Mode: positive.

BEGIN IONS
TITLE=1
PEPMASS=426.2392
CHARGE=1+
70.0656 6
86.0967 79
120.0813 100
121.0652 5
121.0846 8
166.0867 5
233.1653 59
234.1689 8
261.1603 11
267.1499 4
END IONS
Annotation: Tentatively Leu-Phe-Phe, CC(C)CC(N)C(=O)NC(Cc1ccccc1)C(=O)NC(Cc1ccccc1)C(=O)O or a related isomer (C24H31N3O4, [M+H]+). tR 181 s.
Chance of each structure for C24H31N3O4 [M+H]+: Phe-Leu-Phe, CC(C)CC(NC(=O)C(N)Cc1ccccc1)C(=O)NC(Cc1ccccc1)C(=O)O 25%; Leu-Phe-Phe, CC(C)CC(N)C(=O)NC(Cc1ccccc1)C(=O)NC(Cc1ccccc1)C(=O)O 14%; Phe-Phe-Leu, CC(C)CC(NC(=O)C(Cc1ccccc1)NC(=O)C(N)Cc1ccccc1)C(=O)O 4%; Phe-Ile-Phe, CCC(C)C(NC(=O)C(N)Cc1ccccc1)C(=O)NC(Cc1ccccc1)C(=O)O 3%; none of these 54%
Annotated peaks: m/z 70.0656 C4H8N+; m/z 86.0967 C5H12N+; m/z 120.0813 C8H10N+; m/z 121.0652 C8H9O+; m/z 166.0867 C9H12NO2+; m/z 233.1653 C14H21N2O+; m/z 261.1603 C15H21N2O2+; m/z 267.1499 C17H19N2O+

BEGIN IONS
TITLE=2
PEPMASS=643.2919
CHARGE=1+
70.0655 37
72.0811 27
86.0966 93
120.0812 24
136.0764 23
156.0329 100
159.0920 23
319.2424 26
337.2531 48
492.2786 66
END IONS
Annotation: Small ions: 159.0920 C10H11N2+, 136.0764 C8H10NO+, 120.0812 C8H10N+, 86.0966 C5H12N+, 72.0811 C4H10N+, 70.0655 C4H8N+. Formula candidates: C31H43N6O7S+ (score 0.09, explains 100%). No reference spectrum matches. tR 181 s.

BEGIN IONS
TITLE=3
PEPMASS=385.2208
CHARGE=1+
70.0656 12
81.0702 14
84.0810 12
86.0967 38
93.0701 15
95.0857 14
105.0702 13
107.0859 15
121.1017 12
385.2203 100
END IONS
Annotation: Small ions: 121.1017 C9H13+, 107.0859 C8H11+, 105.0702 C8H9+, 95.0857 C7H11+, 93.0701 C7H9+, 86.0967 C5H12N+, 84.0810 C5H10N+, 81.0702 C6H9+, 70.0656 C4H8N+. No confident formula. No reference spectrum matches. tR 181 s.

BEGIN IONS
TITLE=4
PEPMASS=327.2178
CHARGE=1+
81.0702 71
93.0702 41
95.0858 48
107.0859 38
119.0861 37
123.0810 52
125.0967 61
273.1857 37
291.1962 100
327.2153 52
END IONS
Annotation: Neutral losses: 2 H2O to 291.1962, 3 H2O to 273.1857. Small ions: 125.0967 C8H13O+, 123.0810 C8H11O+, 119.0861 C9H11+, 107.0859 C8H11+, 95.0858 C7H11+, 93.0702 C7H9+, 81.0702 C6H9+. No confident formula. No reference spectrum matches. tR 185 s.

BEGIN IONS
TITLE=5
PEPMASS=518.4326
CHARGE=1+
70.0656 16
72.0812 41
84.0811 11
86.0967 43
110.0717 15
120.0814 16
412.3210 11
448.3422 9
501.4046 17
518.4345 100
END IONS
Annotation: Likely formula C31H55N3O3 ([M+H]+, ion C31H56N3O3+). tR 187 s.
Chance of each structure for C31H55N3O3 [M+H]+: CC(CCC(=O)NCCCNCCCCN)C1CCC2C3CCC4CC(=O)CCC4(C)C3CC(O)C12C (in silico) 14%; CC(CCC(=O)NCCCNCCCCN)C1CCC2C3C(O)CC4CC(=O)CCC4(C)C3CCC12C (in silico) 6%; none of these 80%
Annotated peaks: m/z 70.0656 C4H8N+; m/z 72.0812 C4H10N+; m/z 84.0811 C5H10N+; m/z 86.0967 C5H12N+; m/z 110.0717 C5H8N3+; m/z 120.0814 C8H10N+; m/z 518.4345 precursor

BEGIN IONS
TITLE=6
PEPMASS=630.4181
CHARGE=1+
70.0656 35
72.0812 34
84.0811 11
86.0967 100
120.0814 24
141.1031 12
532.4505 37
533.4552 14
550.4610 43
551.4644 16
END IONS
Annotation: Neutral losses: SO3 to 550.4610. Small ions: 141.1031 C7H13N2O+, 120.0814 C8H10N+, 86.0967 C5H12N+, 84.0811 C5H10N+, 72.0812 C4H10N+, 70.0656 C4H8N+. No confident formula. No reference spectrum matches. tR 187 s.

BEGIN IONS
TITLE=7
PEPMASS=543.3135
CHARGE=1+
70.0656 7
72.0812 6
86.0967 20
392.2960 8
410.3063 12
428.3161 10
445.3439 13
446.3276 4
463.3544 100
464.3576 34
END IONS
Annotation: Best ion formula, uncertain: C24H43N6O8+. The call may need more than this one scan. Much of the strong signal is not assigned to this ion. tR 188 s.

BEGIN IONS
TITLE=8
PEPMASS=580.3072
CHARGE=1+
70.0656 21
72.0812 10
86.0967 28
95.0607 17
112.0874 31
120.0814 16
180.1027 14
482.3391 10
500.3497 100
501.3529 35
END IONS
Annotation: Neutral losses: SO3 to 500.3497. Small ions: 120.0814 C8H10N+, 112.0874 C5H10N3+, 95.0607 C5H7N2+, 86.0967 C5H12N+, 72.0812 C4H10N+, 70.0656 C4H8N+. No confident formula. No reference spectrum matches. tR 190 s.

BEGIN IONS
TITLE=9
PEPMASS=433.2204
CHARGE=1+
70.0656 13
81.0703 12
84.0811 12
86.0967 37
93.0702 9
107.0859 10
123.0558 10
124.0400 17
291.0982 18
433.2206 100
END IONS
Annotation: Formula candidates: C20H29N6O5+ (score 0.69, explains 100%). Top candidate: [M+H]+ of C20H28N6O5. Under C20H29N6O5+: peaks explained: 291.0982 C14H15N2O5+, 124.0400 C6H6NO2+, 123.0558 C6H7N2O+, 107.0859 C8H11+, 93.0702 C7H9+, 86.0967 C5H12N+, 84.0811 C5H10N+, 81.0703 C6H9+, 70.0656 C4H8N+. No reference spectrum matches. tR 192 s.

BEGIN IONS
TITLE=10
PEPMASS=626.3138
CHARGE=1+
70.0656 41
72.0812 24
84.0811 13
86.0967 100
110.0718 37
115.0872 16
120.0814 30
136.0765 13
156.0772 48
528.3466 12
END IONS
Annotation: Small ions: 156.0772 C6H10N3O2+, 136.0765 C8H10NO+, 120.0814 C8H10N+, 115.0872 C5H11N2O+, 110.0718 C5H8N3+, 86.0967 C5H12N+, 84.0811 C5H10N+, 72.0812 C4H10N+, 70.0656 C4H8N+. Formula candidates: C26H48N3O14+ (score 0.23, explains 92%). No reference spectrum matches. tR 194 s.

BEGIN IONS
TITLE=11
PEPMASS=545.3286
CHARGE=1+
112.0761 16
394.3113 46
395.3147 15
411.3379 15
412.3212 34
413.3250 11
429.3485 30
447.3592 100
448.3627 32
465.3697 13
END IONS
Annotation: Likely formula C27H48N2O7S ([M+H]+, ion C27H49N2O7S+). tR 195 s.
Chance of each structure for C27H48N2O7S [M+H]+: CC(CCC(=O)NCCCN)C1CCC2C3C(O)CC4CC(OS(=O)(=O)O)CCC4(C)C3CC(O)C12C (in silico) 17%; CC(CCC(=O)NCCCN)C1CCC2C3C(OS(=O)(=O)O)CC4CC(O)CCC4(C)C3CC(O)C12C (in silico) 4%; none of these 79%
Annotated peaks: m/z 112.0761 C6H10NO+; m/z 447.3592 C27H47N2O3+; m/z 465.3697 C27H49N2O4+

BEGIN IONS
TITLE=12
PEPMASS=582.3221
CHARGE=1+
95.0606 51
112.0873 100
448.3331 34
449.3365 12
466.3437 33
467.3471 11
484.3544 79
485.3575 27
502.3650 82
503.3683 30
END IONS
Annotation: Neutral losses: SO3 to 502.3650. Small ions: 112.0873 C5H10N3+, 95.0606 C5H7N2+. No confident formula. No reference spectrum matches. tR 196 s.

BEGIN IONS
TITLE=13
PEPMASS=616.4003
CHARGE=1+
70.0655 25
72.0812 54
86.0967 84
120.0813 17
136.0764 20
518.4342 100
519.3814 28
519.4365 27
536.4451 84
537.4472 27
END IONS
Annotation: Likely formula C31H57N3O7S ([M+H]+, ion C31H58N3O7S+). This scan alone may not settle the call. tR 196 s.
Chance of each structure for C31H57N3O7S [M+H]+: CC(CCC(=O)NCCCCNCCCN)C1CCC2C3C(O)CC4CC(OS(=O)(=O)O)CCC4(C)C3CC(O)C12C (in silico) 5%; CC(CCC(=O)NCCCNCCCCN)C1CCC2C3C(O)CC4CC(OS(=O)(=O)O)CCC4(C)C3CC(O)C12C (in silico) 5%; none of these 90%
Annotated peaks: m/z 70.0655 C4H8N+; m/z 72.0812 C4H10N+; m/z 86.0967 C5H12N+; m/z 120.0813 C8H10N+; m/z 136.0764 C8H10NO+; m/z 518.4342 C31H56N3O3+; m/z 519.3814 C30H51N2O5+; m/z 536.4451 C31H58N3O4+

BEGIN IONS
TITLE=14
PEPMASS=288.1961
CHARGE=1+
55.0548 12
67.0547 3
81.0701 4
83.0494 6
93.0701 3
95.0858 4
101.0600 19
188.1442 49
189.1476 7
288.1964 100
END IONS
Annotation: Best ion formula, uncertain: C18H26NO2+. tR 197 s.
Annotated peaks: m/z 55.0548 C4H7+; m/z 67.0547 C5H7+; m/z 81.0701 C6H9+; m/z 83.0494 C5H7O+; m/z 93.0701 C7H9+; m/z 95.0858 C7H11+; m/z 101.0600 C5H9O2+; m/z 188.1442 C13H18N+; m/z 288.1964 precursor

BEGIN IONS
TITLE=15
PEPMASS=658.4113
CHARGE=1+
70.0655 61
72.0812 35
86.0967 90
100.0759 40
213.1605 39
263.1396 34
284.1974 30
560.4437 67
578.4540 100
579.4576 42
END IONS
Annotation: Neutral losses: SO3 to 578.4540. Small ions: 100.0759 C5H10NO+, 86.0967 C5H12N+, 72.0812 C4H10N+, 70.0655 C4H8N+. Formula candidates: C33H60N3O8S+ (score 0.09, explains 86%). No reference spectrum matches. tR 198 s.

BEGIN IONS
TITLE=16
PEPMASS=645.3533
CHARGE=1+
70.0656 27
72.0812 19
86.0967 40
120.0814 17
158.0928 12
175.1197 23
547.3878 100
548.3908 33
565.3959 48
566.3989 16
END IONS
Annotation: Neutral losses: SO3 to 565.3959. Small ions: 158.0928 C6H12N3O2+, 120.0814 C8H10N+, 86.0967 C5H12N+, 72.0812 C4H10N+, 70.0656 C4H8N+. No confident formula. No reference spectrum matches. tR 198 s.

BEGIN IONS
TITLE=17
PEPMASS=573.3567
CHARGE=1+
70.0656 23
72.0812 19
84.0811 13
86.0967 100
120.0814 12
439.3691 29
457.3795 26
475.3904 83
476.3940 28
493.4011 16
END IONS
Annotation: Likely formula C29H52N2O7S ([M+H]+, ion C29H53N2O7S+). tR 199 s.
Chance of each structure for C29H52N2O7S [M+H]+: CC(CCC(=O)NCCCCCN)C1CCC2C3C(O)CC4CC(OS(=O)(=O)O)CCC4(C)C3CC(O)C12C (in silico) 9%; CC(CCC(=O)NCCCCCN)C1CCC2C3C(OS(=O)(=O)O)CC4CC(O)CCC4(C)C3CC(O)C12C (in silico) 3%; CC(CCC(=O)NCCCCCN)C1CCC2C3C(O)CC4CC(O)CCC4(C)C3CC(OS(=O)(=O)O)C12C (in silico) 3%; none of these 85%
Annotated peaks: m/z 70.0656 C4H8N+; m/z 72.0812 C4H10N+; m/z 84.0811 C5H10N+; m/z 86.0967 C5H12N+; m/z 120.0814 C8H10N+; m/z 475.3904 C29H51N2O3+; m/z 493.4011 C29H53N2O4+

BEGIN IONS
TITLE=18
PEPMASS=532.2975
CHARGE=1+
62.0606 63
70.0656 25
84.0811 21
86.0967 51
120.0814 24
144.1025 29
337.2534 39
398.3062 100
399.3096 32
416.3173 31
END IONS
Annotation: The ion is C26H46NO8S+. tR 199 s.
Annotated peaks: m/z 62.0606 C2H8NO+; m/z 70.0656 C4H8N+; m/z 84.0811 C5H10N+; m/z 86.0967 C5H12N+; m/z 120.0814 C8H10N+; m/z 144.1025 C7H14NO2+; m/z 337.2534 C24H33O+

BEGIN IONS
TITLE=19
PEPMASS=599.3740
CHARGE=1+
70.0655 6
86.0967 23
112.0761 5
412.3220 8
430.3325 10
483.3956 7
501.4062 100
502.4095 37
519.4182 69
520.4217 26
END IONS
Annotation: Likely formula C31H54N2O7S ([M+H]+, ion C31H55N2O7S+). tR 202 s.
Annotated peaks: m/z 70.0655 C4H8N+; m/z 86.0967 C5H12N+; m/z 112.0761 C6H10NO+; m/z 412.3220 C27H42NO2+; m/z 430.3325 C27H44NO3+; m/z 501.4062 C31H53N2O3+; m/z 519.4182 C31H55N2O4+

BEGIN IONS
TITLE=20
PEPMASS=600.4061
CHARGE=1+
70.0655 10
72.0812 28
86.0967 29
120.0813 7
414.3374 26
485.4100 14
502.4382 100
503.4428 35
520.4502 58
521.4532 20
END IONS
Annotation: Neutral losses: SO3 to 520.4502. Small ions: 120.0813 C8H10N+, 86.0967 C5H12N+, 72.0812 C4H10N+, 70.0655 C4H8N+. No confident formula. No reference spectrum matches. tR 207 s.

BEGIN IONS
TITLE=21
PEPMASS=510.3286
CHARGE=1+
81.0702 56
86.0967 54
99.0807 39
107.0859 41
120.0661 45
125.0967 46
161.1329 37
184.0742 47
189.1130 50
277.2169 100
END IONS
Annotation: Formula candidates: C24H48NO10+ (score 0.73, explains 100%). Under C24H48NO10+: main product ions: 277.2169 C18H29O2+, 189.1130 C9H17O4+, 161.1329 C12H17+, 125.0967 C8H13O+, 107.0859 C8H11+, 99.0807 C6H11O+, 81.0702 C6H9+. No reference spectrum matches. tR 207 s.

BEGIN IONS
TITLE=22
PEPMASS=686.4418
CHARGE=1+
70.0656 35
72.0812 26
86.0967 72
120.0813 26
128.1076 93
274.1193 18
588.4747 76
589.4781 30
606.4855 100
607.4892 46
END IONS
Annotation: Neutral losses: SO3 to 606.4855. Formula candidates: C35H64N3O8S+ (score 0.84, explains 82%). Under C35H64N3O8S+: fragment formulas: 606.4855 C35H64N3O5+, 588.4747 C35H62N3O4+, 274.1193 C14H16N3O3+, 128.1076 C7H14NO+, 120.0813 C8H10N+, 86.0967 C5H12N+, 72.0812 C4H10N+, 70.0656 C4H8N+. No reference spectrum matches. tR 208 s.

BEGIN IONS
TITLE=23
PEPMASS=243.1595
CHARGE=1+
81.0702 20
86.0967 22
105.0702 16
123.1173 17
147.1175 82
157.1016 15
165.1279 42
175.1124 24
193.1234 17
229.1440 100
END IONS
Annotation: Small ions: 165.1279 C11H17O+, 123.1173 C9H15+, 86.0967 C5H12N+, 81.0702 C6H9+. No confident formula. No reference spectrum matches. tR 209 s.

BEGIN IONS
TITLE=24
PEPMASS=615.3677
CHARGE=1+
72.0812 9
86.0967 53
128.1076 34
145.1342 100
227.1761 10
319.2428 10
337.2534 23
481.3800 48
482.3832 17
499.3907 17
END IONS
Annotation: Likely formula C31H54N2O8S ([M+H]+, ion C31H55N2O8S+). Class: Steroids and steroid derivatives. tR 209 s.
Chance of each structure for C31H54N2O8S [M+H]+: CC(=O)NCCCCCNC(=O)CCC(C)C1CCC2C3C(O)CC4CC(OS(=O)(=O)O)CCC4(C)C3CC(O)C12C (in silico) 14%; CC(=O)NCCCCCNC(=O)CCC(C)C1CCC2C3C(OS(=O)(=O)O)CC4CC(O)CCC4(C)C3CC(O)C12C (in silico) 5%; none of these 81%
Annotated peaks: m/z 72.0812 C4H10N+; m/z 86.0967 C5H12N+; m/z 128.1076 C7H14NO+; m/z 145.1342 C7H17N2O+; m/z 227.1761 C12H23N2O2+

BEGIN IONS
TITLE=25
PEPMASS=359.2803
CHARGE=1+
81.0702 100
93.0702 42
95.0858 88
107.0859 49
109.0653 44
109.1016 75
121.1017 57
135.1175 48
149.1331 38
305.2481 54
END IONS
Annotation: Neutral losses: 3 H2O to 305.2481. Small ions: 149.1331 C11H17+, 135.1175 C10H15+, 121.1017 C9H13+, 109.1016 C8H13+, 109.0653 C7H9O+, 107.0859 C8H11+, 95.0858 C7H11+, 93.0702 C7H9+, 81.0702 C6H9+. No confident formula. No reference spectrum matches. tR 212 s.

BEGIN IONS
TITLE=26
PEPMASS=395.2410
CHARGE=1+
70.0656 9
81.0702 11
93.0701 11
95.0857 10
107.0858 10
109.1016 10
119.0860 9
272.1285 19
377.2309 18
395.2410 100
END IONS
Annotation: Neutral losses: H2O to 377.2309. Small ions: 119.0860 C9H11+, 109.1016 C8H13+, 107.0858 C8H11+, 95.0857 C7H11+, 93.0701 C7H9+, 81.0702 C6H9+, 70.0656 C4H8N+. No confident formula. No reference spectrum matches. tR 213 s.

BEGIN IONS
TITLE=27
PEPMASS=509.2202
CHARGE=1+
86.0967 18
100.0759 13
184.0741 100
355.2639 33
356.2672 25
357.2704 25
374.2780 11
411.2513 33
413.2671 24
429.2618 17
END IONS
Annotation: Small ions: 100.0759 C5H10NO+, 86.0967 C5H12N+. No confident formula. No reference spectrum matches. tR 215 s.

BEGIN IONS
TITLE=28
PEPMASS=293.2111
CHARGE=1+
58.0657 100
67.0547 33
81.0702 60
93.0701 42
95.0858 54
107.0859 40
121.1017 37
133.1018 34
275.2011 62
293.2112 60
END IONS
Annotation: The ion is C18H29O3+. tR 216 s.
Annotated peaks: m/z 67.0547 C5H7+; m/z 81.0702 C6H9+; m/z 93.0701 C7H9+; m/z 95.0858 C7H11+; m/z 107.0859 C8H11+; m/z 121.1017 C9H13+; m/z 133.1018 C10H13+; m/z 275.2011 C18H27O2+; m/z 293.2112 precursor

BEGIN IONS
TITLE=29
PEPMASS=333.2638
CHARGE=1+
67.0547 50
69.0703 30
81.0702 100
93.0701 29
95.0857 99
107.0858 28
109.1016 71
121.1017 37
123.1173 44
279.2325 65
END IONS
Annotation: Neutral losses: 3 H2O to 279.2325. Formula candidates: C18H37O5+ (score 0.89, explains 100%). Top candidate: [M+H]+ of C18H36O5. Under C18H37O5+: peaks explained: 279.2325 C18H31O2+, 123.1173 C9H15+, 121.1017 C9H13+, 109.1016 C8H13+, 107.0858 C8H11+, 95.0857 C7H11+, 93.0701 C7H9+, 81.0702 C6H9+, 69.0703 C5H9+, 67.0547 C5H7+. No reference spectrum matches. tR 217 s.

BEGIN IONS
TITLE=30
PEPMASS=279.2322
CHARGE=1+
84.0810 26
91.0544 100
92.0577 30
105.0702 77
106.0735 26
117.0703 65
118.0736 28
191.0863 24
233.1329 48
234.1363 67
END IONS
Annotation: Small ions: 105.0702 C8H9+, 91.0544 C7H7+. No confident formula. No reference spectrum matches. tR 222 s.

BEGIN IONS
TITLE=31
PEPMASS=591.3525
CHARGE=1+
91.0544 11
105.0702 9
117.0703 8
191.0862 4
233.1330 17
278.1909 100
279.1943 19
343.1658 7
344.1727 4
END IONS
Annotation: Small ions: 117.0703 C9H9+, 105.0702 C8H9+, 91.0544 C7H7+. No confident formula. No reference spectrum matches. tR 225 s.

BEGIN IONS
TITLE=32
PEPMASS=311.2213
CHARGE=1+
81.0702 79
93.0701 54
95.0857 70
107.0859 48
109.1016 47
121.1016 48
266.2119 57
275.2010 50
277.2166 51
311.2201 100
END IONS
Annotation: Neutral losses: 2 H2O to 275.2010. Small ions: 121.1016 C9H13+, 109.1016 C8H13+, 107.0859 C8H11+, 95.0857 C7H11+, 93.0701 C7H9+, 81.0702 C6H9+. No confident formula. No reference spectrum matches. tR 234 s.

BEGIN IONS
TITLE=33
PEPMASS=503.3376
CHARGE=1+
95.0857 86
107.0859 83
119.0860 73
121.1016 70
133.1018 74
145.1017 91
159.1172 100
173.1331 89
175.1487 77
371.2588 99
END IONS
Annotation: Small ions: 173.1331 C13H17+, 159.1172 C12H15+, 145.1017 C11H13+, 133.1018 C10H13+, 121.1016 C9H13+, 119.0860 C9H11+, 107.0859 C8H11+, 95.0857 C7H11+. No confident formula. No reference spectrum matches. tR 236 s.

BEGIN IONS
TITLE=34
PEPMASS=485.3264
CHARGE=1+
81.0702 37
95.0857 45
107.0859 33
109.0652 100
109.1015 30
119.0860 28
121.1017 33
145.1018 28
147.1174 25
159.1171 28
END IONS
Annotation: Small ions: 159.1171 C12H15+, 147.1174 C11H15+, 145.1018 C11H13+, 121.1017 C9H13+, 119.0860 C9H11+, 109.1015 C8H13+, 109.0652 C7H9O+, 107.0859 C8H11+, 95.0857 C7H11+, 81.0702 C6H9+. No confident formula. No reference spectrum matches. tR 236 s.

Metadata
Organism: Mus musculus
Instrument: Q-Exactive
Study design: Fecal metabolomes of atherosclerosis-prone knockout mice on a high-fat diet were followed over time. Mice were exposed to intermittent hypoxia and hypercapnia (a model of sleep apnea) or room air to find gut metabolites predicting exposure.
Preparation in this study: Fecal pellets extracted in 50:50 methanol-water, dried, resuspended; Vanquish UPLC with C18 Kinetex column, Q Exactive, water/acetonitrile with 0.1% formic acid.
Material: feces
Project: assorted dataset
